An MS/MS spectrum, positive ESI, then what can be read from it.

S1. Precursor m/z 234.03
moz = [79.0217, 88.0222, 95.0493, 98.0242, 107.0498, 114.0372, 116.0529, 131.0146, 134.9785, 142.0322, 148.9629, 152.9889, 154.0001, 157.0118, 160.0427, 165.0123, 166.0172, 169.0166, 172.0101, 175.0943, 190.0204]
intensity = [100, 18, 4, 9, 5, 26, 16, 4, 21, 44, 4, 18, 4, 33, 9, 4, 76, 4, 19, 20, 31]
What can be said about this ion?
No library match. No confident formula. Fragments with one fitting formula: 98.0242 C4H4NO2+. Retention 281 s.

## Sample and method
MS platform: Q Exactive
Preparation in this study: 137 standards mixed equimolar at 10 uM, serial 1:10 dilutions to 100 pM; analysed on a Q Exactive, injected in triplicate on different days.
Run details: method: Q Exactive; material: mixture of 137 standard compounds; run type: standard; dose: 10 uM
Study: 137 Standarts QE No Background
